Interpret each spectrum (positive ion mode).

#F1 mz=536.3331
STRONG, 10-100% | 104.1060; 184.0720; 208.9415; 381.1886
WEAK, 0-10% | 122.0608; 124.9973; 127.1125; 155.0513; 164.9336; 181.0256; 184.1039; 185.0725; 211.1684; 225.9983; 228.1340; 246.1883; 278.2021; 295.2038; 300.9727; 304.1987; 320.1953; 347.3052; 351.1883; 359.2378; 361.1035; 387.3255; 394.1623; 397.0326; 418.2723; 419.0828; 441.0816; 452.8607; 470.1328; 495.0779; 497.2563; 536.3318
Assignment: Tentative composition C26H51NO8P+. Likely class: Glycerophospholipids. RT 464 s.
Assigned peaks: 536.3318: precursor; 418.2723: C21H41NO5P+; 394.1623: C16H29NO8P+; 320.1953: C15H31NO4P+; 295.2038: C14H32O4P+; 228.1340: C8H23NO4P+; 211.1684: C13H23O2+; 184.0720: C5H15NO4P+; 181.0256: C5H10O5P+; 127.1125: C8H15O+; 122.0608: C7H8NO+; 104.1060: C5H14NO+

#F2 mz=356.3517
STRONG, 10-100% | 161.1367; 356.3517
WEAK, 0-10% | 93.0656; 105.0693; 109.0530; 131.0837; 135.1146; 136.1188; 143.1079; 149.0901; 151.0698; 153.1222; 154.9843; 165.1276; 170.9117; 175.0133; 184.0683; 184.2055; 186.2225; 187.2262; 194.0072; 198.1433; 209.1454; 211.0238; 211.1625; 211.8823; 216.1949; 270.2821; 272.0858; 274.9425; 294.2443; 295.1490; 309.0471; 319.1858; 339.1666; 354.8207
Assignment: Tentative composition C22H46NO2+. A better scan would help confirm this. RT 467 s.

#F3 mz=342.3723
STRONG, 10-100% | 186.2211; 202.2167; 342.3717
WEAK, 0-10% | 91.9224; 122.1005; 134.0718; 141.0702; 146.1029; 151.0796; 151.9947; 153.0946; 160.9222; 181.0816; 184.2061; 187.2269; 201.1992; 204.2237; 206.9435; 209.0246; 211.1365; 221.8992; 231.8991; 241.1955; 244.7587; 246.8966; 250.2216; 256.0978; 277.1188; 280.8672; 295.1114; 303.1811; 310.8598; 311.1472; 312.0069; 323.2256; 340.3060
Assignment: Tentative composition C22H48NO+. RT 479 s.

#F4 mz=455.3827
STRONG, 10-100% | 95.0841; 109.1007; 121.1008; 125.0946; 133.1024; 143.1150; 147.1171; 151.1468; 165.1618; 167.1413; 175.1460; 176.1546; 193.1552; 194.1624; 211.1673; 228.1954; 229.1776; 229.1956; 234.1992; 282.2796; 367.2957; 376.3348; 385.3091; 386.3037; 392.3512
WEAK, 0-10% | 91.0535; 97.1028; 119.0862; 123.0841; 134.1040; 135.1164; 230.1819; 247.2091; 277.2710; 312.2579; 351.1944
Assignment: The ion at 228.1954 would be the monomer if this is a proton-bound dimer. By mass alone: 147.1171 C11H15+, 135.1164 C10H15+, 119.0862 C9H11+. RT 479 s.

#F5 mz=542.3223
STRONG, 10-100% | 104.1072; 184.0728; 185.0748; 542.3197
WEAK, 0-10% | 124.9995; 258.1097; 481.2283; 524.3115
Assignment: Likely the lipid LPC 20:5 (C28H48NO7P, [M+H]+). RT 490 s.
Assigned peaks: 542.3197: precursor; 524.3115: C28H47NO6P+ (H2O lost); 184.0728: C5H15NO4P+; 124.9995: C2H6O4P+; 104.1072: C5H14NO+

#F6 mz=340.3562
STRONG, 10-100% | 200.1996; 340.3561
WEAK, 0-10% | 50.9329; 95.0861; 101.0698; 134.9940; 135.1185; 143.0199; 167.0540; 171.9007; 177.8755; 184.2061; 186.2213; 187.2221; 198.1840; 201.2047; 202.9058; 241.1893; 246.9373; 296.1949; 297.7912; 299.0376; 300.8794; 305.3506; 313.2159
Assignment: Tentative composition C22H46NO+. A better scan would help confirm this. RT 494 s.
Assigned peaks: 340.3561: precursor; 200.1996: C12H26NO+; 198.1840: C12H24NO+; 186.2213: C12H28N+; 184.2061: C12H26N+; 95.0861: C7H11+

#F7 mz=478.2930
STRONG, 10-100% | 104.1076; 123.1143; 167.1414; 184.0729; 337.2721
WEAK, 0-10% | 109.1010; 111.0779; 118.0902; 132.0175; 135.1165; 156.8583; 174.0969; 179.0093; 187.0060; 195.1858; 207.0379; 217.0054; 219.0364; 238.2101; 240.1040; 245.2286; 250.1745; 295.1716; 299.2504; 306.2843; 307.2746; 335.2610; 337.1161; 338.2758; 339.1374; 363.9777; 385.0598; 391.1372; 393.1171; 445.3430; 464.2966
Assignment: Tentative composition C23H45NO7P+. Likely class: Glycerophospholipids. RT 502 s.
Assigned peaks: 337.2721: C21H37O3+; 184.0729: C5H15NO4P+; 179.0093: C5H8O5P+; 167.1414: C11H19O+; 135.1165: C10H15+; 109.1010: C8H13+; 104.1076: C5H14NO+

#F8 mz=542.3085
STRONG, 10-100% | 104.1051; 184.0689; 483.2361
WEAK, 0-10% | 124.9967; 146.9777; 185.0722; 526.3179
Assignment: Tentative composition C24H49NO10P+. This ion alone may not settle the call. RT 513 s.

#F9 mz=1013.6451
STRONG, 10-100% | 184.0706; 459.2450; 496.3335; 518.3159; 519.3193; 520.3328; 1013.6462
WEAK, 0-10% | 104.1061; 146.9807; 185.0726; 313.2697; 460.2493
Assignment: Ion formula C48H100N2NaO14P2+; adduct and structure open. RT 516 s.

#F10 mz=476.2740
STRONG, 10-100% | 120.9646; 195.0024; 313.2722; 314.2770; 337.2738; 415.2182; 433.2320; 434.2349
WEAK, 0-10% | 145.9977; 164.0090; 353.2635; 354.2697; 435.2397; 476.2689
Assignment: C21H44NNaO7P+; most likely C21H44NO7P as [M+Na]+. No structure assigned. Likely class: Glycerophospholipids. RT 520 s.
Assigned peaks: 476.2689: precursor; 433.2320: C19H39NaO7P+ (C2H5N lost); 415.2182: C19H37NaO6P+ (C2H7NO lost); 353.2635: C19H38NaO4+; 313.2722: C19H37O3+; 195.0024: C3H9NaO6P+; 145.9977: C2H6NNaO3P+

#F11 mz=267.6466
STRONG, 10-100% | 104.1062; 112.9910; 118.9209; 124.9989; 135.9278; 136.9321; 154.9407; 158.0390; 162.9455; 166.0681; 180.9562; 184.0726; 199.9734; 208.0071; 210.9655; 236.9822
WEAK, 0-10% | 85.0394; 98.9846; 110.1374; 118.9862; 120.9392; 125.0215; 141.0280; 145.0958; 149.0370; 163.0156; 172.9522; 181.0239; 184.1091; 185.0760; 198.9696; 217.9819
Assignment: Reads as inorganic or metal-containing ion. A better scan would help confirm this. RT 522 s.

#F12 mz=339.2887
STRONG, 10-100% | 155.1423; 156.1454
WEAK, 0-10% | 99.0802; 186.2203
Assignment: Tentative composition C21H39O3+. RT 526 s.
Assigned peaks: 155.1423: C10H19O+; 99.0802: C6H11O+

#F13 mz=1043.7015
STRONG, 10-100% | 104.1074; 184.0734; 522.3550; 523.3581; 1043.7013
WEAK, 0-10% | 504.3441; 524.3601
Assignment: Ion formula C52H105N2O14P2+; adduct and structure open. Much of the strong signal is not assigned to this ion. RT 535 s.

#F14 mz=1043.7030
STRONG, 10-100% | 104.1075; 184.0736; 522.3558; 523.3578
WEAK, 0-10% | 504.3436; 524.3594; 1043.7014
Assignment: Ion formula C52H105N2O14P2+; adduct and structure open. Much of the strong signal is not assigned to this ion. RT 537 s.

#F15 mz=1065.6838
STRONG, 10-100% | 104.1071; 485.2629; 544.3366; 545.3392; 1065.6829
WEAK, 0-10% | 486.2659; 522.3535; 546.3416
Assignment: Ion formula C52H104N2NaO14P2+; adduct and structure open. Much of the strong signal is not assigned to this ion. RT 537 s.

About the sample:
Organism or sample type: Homo sapiens
MS platform: maXis
Study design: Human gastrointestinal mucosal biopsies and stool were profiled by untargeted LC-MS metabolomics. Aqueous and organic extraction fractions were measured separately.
This injection: method: aqueous extract, maXis; material: gastrointestinal mucosal biopsy or stool
Title: Human dataset
Repository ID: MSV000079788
